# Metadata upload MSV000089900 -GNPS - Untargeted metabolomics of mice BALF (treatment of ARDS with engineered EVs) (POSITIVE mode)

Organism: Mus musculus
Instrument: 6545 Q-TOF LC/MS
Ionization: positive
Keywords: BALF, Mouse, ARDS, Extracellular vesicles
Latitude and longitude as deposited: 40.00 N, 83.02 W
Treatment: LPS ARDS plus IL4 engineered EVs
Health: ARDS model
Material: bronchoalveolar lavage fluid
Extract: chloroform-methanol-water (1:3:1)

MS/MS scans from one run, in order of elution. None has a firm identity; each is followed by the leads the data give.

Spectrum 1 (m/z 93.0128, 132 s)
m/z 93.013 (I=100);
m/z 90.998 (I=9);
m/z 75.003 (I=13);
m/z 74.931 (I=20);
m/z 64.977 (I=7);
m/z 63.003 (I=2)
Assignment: Tentative composition CH5N2OS+. A better scan would help confirm this.

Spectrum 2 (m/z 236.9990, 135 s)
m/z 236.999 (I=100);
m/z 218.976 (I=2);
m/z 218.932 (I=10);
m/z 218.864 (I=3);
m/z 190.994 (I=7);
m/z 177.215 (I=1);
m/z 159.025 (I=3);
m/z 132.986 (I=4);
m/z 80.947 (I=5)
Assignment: Reads as inorganic or metal-containing ion. A better scan would help confirm this.

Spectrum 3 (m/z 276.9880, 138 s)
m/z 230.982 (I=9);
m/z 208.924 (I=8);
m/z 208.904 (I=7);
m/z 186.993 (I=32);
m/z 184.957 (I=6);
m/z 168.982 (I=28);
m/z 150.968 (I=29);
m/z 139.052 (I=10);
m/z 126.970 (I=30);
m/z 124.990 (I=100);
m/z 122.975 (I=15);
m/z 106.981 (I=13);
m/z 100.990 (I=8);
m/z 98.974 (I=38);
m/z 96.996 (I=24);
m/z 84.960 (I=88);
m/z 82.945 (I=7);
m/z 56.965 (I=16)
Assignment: Reads as inorganic or metal-containing ion.

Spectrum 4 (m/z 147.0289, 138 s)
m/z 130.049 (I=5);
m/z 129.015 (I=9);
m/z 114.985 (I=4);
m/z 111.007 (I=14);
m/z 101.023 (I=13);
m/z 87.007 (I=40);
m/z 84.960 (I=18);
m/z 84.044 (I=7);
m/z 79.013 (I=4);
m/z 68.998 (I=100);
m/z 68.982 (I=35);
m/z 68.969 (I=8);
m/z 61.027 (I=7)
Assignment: [M+H]+ of C5H6O5, probably Acetonedicarboxylic acid, O=C(O)CC(=O)CC(=O)O.
Peaks: 61.027: C2H5O2+ (loss of C3H2O3) | 68.998: C3HO2+ (loss of C2H6O3) | 87.007: C3H3O3+ (loss of C2H4O2) | 101.023: C4H5O3+ (loss of CH2O2) | 111.007: C5H3O3+ (loss of 2 H2O)
Ranked candidates for C5H6O5 [M+H]+: Acetonedicarboxylic acid, O=C(O)CC(=O)CC(=O)O 78% | none of these 22%

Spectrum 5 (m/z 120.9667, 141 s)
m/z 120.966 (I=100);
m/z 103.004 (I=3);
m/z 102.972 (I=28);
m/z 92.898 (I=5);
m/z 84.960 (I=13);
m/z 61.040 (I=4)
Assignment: Reads as inorganic or metal-containing ion.

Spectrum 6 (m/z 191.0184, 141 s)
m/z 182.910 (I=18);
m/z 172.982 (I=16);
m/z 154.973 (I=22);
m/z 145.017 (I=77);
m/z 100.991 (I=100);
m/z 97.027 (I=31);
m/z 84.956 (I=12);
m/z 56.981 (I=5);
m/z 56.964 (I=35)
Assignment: Ion formula C5H4N4NaO3+; adduct and structure open. Another ion of the same compound would help confirm this. Much of the strong signal is not assigned to this ion.

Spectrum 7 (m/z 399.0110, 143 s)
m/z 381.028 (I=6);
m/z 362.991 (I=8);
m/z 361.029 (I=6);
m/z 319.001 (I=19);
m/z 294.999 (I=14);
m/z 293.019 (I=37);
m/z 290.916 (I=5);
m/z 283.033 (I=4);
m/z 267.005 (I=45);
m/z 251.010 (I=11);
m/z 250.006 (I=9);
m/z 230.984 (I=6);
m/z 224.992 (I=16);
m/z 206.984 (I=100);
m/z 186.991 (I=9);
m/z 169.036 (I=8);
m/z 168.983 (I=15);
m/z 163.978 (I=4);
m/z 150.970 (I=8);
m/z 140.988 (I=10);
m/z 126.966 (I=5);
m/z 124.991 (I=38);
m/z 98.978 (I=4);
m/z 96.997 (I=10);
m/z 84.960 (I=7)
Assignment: Tentative formulas, best first: C8H17O14P2+, score 0.24.

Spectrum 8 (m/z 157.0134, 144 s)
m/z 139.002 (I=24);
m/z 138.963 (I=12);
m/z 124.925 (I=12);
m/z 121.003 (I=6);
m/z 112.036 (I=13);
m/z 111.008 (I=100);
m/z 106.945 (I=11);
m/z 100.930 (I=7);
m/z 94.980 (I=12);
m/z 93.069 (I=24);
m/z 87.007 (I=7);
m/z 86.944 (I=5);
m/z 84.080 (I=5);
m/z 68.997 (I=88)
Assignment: Likely formula C6H4O5 ([M+H]+, ion C6H5O5+). A better scan would help confirm this.
Peaks: 68.997: C3HO2+ (loss of C3H4O3) | 87.007: C3H3O3+ (loss of C3H2O2) | 111.008: C5H3O3+ (loss of CH2O2)
Ranked candidates: 2-hydroxy-6-oxopyran-4-carboxylic acid, O=C(O)c1cc(O)oc(=O)c1 as [M+H]+ 9% | Citric acid, O=C(O)CC(O)(CC(=O)O)C(=O)O as [M+H-2H2O]+ 7% | 4-hydroxy-6-oxopyran-3-carboxylic acid, O=C(O)c1coc(=O)cc1O as [M+H]+ 7% | none of these 77%

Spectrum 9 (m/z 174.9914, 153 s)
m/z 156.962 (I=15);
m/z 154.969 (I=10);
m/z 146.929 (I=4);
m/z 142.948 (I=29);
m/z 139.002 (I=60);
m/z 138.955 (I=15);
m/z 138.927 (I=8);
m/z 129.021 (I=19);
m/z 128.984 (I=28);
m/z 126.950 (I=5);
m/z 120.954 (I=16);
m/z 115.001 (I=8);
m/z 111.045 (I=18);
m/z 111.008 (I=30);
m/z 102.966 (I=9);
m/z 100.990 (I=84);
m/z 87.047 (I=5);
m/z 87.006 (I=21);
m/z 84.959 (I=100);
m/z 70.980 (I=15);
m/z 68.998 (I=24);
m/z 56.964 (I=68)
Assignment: Neutral losses: CH2O2 to 128.984, C2H2O3 to 100.990.

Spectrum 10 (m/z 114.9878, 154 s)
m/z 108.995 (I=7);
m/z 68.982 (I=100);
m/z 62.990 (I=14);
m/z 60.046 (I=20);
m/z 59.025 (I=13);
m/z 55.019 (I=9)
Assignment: Reads as inorganic or metal-containing ion. A better scan would help confirm this.

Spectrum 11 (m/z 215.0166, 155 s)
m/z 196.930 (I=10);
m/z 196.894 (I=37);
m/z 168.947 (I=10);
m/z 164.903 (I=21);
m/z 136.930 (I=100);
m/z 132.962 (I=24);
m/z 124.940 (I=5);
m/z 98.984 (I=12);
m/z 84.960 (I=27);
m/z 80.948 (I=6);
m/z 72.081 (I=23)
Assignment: Reads as inorganic or metal-containing ion. A better scan would help confirm this.

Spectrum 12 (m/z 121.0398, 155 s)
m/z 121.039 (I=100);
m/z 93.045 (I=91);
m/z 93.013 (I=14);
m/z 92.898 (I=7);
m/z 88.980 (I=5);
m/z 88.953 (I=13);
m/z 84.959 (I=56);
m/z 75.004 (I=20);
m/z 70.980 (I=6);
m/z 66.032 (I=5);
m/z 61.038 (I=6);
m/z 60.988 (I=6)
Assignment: Ion formula C6H5N2O+; adduct and structure open.

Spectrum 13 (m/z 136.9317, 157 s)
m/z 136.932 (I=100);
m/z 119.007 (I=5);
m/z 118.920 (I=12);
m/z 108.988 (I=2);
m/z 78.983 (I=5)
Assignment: Reads as inorganic or metal-containing ion.

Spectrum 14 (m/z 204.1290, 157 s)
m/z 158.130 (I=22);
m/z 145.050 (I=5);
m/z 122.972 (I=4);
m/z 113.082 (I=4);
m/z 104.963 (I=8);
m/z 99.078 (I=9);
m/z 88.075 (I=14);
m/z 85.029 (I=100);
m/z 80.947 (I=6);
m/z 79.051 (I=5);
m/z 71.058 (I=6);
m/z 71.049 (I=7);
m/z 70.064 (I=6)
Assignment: No confident match or formula.

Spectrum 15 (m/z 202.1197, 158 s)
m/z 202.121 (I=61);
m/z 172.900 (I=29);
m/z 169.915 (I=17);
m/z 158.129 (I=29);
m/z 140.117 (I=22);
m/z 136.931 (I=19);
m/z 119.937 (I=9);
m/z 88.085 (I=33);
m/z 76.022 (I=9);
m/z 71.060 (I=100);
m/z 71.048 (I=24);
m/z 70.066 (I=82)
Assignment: Tentatively 2-Oxo-5-(3,3-dimethylguanidine-1-yl)pentanoic acid, CN(C)C(N)=NCCCC(=O)C(=O)O (C8H15N3O3, [M+H]+). Class: Carboxylic acids and derivatives.
Peaks: 70.066: C4H8N+ (loss of C4H8N2O3) | 71.048: C4H7O+ (loss of C4H9N3O2) | 71.060: C3H7N2+ (loss of C5H9NO3) | 140.117: C7H14N3+ (loss of CH2O3) | 158.129: C7H16N3O+ (loss of CO2) | 202.121: precursor
Ranked candidates for C8H15N3O3 [M+H]+: 2-Oxo-5-(3,3-dimethylguanidine-1-yl)pentanoic acid, CN(C)C(N)=NCCCC(=O)C(=O)O 58% | 5-(3,3'-dimethylguanidino)-2-oxopentanoate, CN=C(NC)NCCCC(=O)C(=O)O 33% | none of these 9%

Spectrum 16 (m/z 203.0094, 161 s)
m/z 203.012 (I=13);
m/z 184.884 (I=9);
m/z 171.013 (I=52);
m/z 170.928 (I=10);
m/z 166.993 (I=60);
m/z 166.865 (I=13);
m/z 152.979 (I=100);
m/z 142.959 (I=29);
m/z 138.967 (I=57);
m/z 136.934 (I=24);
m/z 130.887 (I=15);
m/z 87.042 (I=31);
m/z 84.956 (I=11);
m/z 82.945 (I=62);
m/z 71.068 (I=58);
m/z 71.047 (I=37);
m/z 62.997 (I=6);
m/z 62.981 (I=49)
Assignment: Tentative composition C5H9NaO5P+. Another ion of the same compound would help confirm this. Much of the strong signal is not assigned to this ion.

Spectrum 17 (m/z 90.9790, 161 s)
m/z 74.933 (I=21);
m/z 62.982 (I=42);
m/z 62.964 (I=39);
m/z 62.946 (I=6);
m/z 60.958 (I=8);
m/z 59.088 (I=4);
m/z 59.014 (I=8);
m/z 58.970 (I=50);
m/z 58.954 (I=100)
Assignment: Reads as inorganic or metal-containing ion.

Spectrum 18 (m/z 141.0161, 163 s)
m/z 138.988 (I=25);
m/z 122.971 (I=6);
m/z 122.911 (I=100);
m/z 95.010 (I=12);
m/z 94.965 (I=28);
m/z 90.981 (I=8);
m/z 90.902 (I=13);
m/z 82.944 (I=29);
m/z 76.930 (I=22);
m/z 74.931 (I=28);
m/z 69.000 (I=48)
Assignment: Ion formula C4H6NaO4+; adduct and structure open. Another ion of the same compound would help confirm this. Much of the strong signal is not assigned to this ion.

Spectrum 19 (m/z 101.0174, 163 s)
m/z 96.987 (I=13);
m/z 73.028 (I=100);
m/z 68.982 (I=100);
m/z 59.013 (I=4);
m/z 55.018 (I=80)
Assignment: No annotation.
